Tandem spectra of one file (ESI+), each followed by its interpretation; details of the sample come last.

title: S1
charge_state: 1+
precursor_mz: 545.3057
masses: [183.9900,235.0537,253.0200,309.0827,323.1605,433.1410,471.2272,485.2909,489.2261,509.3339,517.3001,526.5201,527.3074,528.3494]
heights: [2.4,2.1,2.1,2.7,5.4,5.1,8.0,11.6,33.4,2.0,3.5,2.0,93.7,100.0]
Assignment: Best ion formula, uncertain: C31H45O8+. This ion alone may not settle the call. Much of the strong signal is not assigned to this ion. It comes off at 1167 s.

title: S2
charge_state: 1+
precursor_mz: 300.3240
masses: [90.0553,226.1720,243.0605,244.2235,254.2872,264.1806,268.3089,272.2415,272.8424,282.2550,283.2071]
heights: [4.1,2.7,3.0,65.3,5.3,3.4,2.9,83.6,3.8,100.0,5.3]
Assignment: Best ion formula, uncertain: C19H42NO+. This scan alone may not settle the call. It comes off at 1212 s.

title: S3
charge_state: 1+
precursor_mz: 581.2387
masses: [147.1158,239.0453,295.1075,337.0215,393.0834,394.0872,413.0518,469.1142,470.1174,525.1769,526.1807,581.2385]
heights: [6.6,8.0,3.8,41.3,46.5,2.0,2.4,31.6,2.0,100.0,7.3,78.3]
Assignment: Neutral losses: C4H8 to 525.1769. Small ions: 147.1158 C11H15+. It comes off at 1165 s.

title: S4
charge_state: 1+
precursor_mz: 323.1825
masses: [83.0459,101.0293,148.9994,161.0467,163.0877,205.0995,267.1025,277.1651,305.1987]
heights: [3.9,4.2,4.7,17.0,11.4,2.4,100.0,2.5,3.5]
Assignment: Best ion formula, uncertain: C18H27O5+. This scan alone may not settle the call. Much of the strong signal is not assigned to this ion. It comes off at 1169 s.

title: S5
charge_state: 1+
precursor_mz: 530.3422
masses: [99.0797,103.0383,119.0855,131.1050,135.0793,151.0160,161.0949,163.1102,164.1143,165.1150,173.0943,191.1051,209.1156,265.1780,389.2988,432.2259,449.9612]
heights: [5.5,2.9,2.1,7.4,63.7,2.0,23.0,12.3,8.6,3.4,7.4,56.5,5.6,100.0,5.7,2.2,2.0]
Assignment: Small ions: 135.0793 C9H11O+, 99.0797 C6H11O+. It comes off at 1171 s.

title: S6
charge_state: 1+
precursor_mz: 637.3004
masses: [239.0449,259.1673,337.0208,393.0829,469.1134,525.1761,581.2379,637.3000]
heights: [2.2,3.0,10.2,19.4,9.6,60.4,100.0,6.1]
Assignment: [M+H]+ of C33H50O8P2; best candidate, uncertain: CC(C)(C)c1ccc(OP2(=O)OCC3(CO2)COP(=O)(Oc2ccc(C(C)(C)C)cc2C(C)(C)C)OC3)c(C(C)(C)C)c1. This scan alone may not settle the call. Estimated probability 0.60. It comes off at 1204 s.
Candidates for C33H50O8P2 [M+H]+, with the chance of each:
  CC(C)(C)c1ccc(OP2(=O)OCC3(CO2)COP(=O)(Oc2ccc(C(C)(C)C)cc2C(C)(C)C)OC3)c(C(C)(C)C)c1: 60%
  something else: 40%
Assigned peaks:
  637.3000 = C33H51O8P2+ (precursor)
  581.2379 = C29H43O8P2+ (C4H8 lost)
  525.1761 = C25H35O8P2+ (C8H16 lost)
  469.1134 = C21H27O8P2+ (C12H24 lost)
  393.0829 = C15H23O8P2+
  337.0208 = C11H15O8P2+

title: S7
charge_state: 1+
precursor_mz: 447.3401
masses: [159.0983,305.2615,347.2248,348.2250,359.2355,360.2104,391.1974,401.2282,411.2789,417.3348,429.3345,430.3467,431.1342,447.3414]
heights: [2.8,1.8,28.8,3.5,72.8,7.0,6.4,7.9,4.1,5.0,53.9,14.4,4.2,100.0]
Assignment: Best ion formula, uncertain: C26H48NaO4+. This scan alone may not settle the call. It comes off at 1186 s.

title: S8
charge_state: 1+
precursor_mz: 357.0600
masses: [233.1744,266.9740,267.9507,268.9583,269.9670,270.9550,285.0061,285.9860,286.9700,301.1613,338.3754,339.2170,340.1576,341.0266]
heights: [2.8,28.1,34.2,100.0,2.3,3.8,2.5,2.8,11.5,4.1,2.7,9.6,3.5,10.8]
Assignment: Reads as inorganic or metal-containing ion. This scan alone may not settle the call. Estimated probability 0.72. It comes off at 1183 s.

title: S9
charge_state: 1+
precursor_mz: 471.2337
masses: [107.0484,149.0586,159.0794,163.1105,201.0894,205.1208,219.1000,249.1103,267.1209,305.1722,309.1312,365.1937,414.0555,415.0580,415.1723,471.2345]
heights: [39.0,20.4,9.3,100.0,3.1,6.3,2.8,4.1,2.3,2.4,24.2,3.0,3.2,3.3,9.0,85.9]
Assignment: Ion C27H35O7+, likely [M+H]+ of C27H34O7; structure open. Estimated probability 0.76. It comes off at 1166 s.
Candidates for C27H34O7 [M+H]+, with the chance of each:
  CC(C)(C)c1cc(CCC(=O)OCC2(COC(=O)CCc3ccc(O)cc3)COC2)ccc1O (in silico): 17%
  something else: 83%
Assigned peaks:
  471.2345 = C27H35O7+ (precursor)
  415.1723 = C23H27O7+ (C4H8 lost)
  309.1312 = C16H21O6+ (C11H14O lost)
  249.1103 = C14H17O4+
  205.1208 = C13H17O2+
  163.1105 = C11H15O+
  159.0794 = C11H11O+
  149.0586 = C9H9O2+
  107.0484 = C7H7O+

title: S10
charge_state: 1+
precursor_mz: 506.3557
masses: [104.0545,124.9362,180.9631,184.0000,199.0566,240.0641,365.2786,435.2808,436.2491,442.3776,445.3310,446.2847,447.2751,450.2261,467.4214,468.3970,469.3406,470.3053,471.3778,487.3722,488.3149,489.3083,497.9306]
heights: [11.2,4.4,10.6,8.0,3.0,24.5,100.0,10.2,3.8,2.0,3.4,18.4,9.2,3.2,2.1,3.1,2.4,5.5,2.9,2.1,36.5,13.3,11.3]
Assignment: Composition C26H53NO6P+; not identified further. This scan alone may not settle the call. It comes off at 1178 s.

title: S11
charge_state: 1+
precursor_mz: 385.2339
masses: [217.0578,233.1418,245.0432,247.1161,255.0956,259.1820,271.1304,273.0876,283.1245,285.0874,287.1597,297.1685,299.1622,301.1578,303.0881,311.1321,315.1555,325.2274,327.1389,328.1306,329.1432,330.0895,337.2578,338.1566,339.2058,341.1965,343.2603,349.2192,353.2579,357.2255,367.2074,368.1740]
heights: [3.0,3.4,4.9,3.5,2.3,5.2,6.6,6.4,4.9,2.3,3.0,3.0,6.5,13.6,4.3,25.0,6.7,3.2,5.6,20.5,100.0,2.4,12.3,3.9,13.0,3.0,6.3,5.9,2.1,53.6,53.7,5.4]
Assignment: Best ion formula, uncertain: C24H33O4+. This scan alone may not settle the call. Much of the strong signal is not assigned to this ion. It comes off at 1209 s.

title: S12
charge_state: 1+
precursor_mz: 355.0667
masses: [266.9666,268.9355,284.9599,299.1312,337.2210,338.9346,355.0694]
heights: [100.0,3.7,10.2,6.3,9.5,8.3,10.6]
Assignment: Reads as inorganic or metal-containing ion. Estimated probability 0.80. It comes off at 1177 s.

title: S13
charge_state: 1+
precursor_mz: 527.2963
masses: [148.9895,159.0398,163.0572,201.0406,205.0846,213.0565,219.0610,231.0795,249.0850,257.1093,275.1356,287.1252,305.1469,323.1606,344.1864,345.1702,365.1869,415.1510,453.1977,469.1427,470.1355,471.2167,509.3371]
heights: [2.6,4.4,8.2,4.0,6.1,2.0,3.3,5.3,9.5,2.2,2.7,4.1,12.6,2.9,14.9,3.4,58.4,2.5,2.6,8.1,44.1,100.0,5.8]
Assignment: Best ion formula, uncertain: C31H43O7+. This scan alone may not settle the call. Much of the strong signal is not assigned to this ion. It comes off at 1164 s.

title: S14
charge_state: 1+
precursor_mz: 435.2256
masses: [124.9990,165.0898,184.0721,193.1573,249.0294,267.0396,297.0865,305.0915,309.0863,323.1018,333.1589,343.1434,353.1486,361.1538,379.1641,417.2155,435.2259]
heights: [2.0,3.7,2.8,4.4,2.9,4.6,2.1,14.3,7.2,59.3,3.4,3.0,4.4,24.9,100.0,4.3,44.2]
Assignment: Neutral losses: C4H8 to 379.1641. Formula candidates: C24H36O5P+ (97% of fragment height). It comes off at 1214 s.

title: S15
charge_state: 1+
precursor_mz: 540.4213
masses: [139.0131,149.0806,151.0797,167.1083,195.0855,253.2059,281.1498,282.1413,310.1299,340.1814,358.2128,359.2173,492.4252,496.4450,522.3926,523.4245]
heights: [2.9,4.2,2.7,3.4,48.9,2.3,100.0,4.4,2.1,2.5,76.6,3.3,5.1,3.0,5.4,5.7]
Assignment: Best ion formula, uncertain: C31H58NO6+. This scan alone may not settle the call. It comes off at 1202 s.

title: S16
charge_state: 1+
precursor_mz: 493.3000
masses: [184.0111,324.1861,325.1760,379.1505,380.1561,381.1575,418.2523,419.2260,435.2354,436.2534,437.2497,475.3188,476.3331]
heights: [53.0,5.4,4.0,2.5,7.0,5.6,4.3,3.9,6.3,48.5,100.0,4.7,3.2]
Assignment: Formula candidates: C23H46N2O7P+ (66% of fragment height). It comes off at 1217 s.

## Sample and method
Organism: Homo sapiens
Mass spectrometer: LTQ Orbitrap Velos
Preparation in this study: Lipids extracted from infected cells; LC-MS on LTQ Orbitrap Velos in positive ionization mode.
Strain: 2B4
Treatment: mock infection
Material: cells
Dose: MOI 5
Time: 0 h post-infection
Method: lipidomics, positive ionization, LTQ Orbitrap Velos
Project: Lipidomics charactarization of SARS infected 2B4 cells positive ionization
